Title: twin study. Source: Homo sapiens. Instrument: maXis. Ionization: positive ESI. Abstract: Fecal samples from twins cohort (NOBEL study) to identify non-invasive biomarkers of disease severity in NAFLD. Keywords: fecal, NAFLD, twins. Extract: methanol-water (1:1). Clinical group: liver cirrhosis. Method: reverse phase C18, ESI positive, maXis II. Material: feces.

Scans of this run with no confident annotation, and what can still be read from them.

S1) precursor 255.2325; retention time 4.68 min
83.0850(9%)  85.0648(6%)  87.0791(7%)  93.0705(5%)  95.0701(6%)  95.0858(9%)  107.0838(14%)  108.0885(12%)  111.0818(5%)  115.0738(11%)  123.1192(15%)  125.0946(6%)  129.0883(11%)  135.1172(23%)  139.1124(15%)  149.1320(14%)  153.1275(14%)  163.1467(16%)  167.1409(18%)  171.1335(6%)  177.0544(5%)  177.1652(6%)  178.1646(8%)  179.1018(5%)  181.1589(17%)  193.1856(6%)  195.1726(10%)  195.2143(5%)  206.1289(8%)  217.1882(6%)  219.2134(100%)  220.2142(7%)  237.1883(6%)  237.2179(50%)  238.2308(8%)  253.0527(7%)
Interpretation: The ion is C16H31O2+.

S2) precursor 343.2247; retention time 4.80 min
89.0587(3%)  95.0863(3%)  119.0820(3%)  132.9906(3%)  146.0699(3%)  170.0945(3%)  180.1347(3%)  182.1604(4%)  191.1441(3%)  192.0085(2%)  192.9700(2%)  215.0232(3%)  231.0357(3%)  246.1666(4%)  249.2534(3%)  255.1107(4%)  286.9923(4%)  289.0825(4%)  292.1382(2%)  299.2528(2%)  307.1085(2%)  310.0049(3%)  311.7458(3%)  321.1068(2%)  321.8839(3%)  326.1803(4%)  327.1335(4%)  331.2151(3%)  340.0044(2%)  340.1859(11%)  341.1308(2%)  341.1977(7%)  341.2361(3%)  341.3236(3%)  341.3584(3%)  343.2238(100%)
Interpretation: Tentative composition C22H31O3+. A better scan would help confirm this.

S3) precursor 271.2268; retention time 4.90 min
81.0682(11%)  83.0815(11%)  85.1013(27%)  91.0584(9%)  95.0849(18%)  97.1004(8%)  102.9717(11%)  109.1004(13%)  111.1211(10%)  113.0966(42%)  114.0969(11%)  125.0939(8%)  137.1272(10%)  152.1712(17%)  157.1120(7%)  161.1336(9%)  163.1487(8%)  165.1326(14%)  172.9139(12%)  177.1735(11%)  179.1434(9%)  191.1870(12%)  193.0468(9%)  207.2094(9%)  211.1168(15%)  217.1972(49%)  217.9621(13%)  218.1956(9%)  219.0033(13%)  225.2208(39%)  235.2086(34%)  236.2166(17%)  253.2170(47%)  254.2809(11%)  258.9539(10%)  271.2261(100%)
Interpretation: The ion is C16H31O3+. A better scan would help confirm this.

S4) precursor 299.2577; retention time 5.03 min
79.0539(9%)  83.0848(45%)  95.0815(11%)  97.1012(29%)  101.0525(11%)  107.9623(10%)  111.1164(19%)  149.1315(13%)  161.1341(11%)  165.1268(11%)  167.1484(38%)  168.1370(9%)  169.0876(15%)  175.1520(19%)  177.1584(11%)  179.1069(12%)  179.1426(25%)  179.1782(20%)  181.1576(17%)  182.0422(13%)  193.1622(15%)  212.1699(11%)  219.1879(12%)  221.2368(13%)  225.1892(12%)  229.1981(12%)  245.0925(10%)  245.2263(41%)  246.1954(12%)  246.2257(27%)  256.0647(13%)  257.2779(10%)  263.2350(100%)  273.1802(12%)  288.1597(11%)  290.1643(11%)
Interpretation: The ion is C18H35O3+. Much of the strong signal is not assigned to this ion.

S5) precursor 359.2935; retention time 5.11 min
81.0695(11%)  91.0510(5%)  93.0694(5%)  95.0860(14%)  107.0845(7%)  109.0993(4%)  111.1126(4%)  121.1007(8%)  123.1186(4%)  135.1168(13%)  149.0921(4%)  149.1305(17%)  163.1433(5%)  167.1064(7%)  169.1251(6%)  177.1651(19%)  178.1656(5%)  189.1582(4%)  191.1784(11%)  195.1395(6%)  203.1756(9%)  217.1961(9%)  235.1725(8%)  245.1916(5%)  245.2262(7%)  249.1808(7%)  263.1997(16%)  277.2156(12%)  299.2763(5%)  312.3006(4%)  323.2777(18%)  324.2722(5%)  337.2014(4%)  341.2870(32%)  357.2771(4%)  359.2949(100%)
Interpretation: The ion is C24H39O2+. A better scan would help confirm this.

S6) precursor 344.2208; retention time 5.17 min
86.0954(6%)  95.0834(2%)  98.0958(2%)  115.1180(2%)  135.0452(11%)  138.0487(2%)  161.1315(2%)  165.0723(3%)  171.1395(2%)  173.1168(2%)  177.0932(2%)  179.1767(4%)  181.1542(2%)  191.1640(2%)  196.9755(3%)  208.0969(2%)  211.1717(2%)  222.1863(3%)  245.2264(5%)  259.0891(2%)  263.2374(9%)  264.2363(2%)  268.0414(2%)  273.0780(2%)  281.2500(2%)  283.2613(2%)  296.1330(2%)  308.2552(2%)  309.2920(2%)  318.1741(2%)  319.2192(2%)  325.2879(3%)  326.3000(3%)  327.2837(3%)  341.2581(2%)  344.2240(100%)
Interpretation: Low-mass fragments fit 161.1315 C12H17+, 98.0958 C6H12N+, 86.0954 C5H12N+. Often a marker: 86.0954 (leucine or isoleucine immonium); isomers are possible.

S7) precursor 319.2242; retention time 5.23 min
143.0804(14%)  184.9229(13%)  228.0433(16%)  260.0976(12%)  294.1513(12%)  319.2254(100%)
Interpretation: The ion is C18H32NaO3+. Another ion of the same compound would help confirm this.

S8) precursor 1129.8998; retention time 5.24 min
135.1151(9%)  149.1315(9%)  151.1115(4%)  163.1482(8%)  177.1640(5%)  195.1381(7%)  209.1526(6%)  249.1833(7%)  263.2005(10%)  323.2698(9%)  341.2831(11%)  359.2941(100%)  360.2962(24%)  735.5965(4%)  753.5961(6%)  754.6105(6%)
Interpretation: Low-mass fragments fit 163.1482 C12H19+, 149.1315 C11H17+.

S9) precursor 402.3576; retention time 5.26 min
82.0723(4%)  83.0843(4%) [C6H11+]  91.0531(4%) [C7H7+]  107.0869(4%)  109.1004(11%) [C8H13+]  121.0984(6%)  135.1144(18%)  147.1164(4%) [C11H15+]  159.1187(4%)  161.1279(8%)  177.1635(9%) [C13H21+]  195.1413(9%)  245.2348(7%)  259.2388(4%)  283.2634(100%) [C18H35O2+]  284.2668(21%)  323.2737(19%)  359.2911(16%)  386.3542(4%)  402.3580(77%)
Interpretation: Tentative composition C23H48NO4+. Estimated probability 0.55.

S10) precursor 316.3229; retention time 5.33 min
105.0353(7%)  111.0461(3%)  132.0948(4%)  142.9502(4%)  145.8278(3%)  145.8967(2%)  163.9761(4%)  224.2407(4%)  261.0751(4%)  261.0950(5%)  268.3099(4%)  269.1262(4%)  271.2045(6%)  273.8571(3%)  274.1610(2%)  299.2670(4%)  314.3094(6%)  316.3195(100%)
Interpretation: Tentative composition C19H42NO2+. A better scan would help confirm this.

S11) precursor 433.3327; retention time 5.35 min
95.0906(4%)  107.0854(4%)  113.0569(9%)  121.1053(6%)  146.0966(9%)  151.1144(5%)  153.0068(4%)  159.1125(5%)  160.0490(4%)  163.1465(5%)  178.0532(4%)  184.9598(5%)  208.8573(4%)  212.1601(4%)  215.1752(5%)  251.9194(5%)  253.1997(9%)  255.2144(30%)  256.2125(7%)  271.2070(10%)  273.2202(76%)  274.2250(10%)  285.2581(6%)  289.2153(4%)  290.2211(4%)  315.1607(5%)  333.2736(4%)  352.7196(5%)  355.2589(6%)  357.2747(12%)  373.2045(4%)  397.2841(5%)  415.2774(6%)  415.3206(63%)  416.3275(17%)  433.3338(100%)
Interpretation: Precursor loses H2O to 415.3206. Low-mass fragments fit 146.0966 C10H12N+.

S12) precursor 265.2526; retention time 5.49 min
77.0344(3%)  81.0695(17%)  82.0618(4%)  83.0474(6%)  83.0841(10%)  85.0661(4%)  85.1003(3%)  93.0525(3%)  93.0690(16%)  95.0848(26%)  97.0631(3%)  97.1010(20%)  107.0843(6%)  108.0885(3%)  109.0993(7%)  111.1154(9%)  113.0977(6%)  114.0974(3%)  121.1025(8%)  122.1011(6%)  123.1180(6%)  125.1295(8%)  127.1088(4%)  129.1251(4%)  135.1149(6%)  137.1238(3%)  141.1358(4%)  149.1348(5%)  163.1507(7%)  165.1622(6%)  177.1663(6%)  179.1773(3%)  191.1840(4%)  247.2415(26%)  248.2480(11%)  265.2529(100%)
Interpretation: The ion is C18H33O+. A better scan would help confirm this.

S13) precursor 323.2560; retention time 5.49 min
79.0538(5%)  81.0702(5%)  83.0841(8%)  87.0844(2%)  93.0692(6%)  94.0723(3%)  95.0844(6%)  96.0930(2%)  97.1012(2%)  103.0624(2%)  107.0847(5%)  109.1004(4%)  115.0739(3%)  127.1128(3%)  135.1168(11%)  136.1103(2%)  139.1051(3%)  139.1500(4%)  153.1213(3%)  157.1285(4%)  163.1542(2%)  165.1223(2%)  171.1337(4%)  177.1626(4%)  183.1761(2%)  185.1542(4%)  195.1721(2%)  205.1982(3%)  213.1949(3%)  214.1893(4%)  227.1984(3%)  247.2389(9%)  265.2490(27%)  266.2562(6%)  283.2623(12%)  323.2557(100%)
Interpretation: Tentative composition C20H35O3+. A better scan would help confirm this.

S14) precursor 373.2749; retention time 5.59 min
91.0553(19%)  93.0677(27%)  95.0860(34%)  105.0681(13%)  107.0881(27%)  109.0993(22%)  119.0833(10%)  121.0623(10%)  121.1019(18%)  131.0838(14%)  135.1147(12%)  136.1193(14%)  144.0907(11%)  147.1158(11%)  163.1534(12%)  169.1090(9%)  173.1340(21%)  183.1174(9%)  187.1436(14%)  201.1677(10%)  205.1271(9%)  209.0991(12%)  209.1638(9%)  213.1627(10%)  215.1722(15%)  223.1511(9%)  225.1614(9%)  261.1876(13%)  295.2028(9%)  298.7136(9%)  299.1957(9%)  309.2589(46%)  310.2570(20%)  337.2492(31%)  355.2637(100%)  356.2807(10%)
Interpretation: Tentative composition C24H37O3+.

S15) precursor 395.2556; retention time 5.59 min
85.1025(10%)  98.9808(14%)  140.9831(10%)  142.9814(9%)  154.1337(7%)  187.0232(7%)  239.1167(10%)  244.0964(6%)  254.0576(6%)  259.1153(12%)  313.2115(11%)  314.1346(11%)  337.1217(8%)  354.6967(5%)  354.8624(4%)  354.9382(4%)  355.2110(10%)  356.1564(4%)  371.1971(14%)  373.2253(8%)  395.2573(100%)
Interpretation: The ion is C24H36NaO3+. Another ion of the same compound would help confirm this.

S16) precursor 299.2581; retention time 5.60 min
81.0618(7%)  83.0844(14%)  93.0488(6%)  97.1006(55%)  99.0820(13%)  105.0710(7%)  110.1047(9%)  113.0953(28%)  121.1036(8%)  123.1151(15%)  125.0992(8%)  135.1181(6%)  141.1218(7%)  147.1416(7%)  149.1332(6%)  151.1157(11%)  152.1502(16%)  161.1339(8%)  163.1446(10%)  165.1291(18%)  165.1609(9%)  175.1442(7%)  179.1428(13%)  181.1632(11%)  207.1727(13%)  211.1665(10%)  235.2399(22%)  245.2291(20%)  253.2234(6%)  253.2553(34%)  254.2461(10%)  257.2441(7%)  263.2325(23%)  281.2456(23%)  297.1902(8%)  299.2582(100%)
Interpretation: The ion is C18H35O3+.
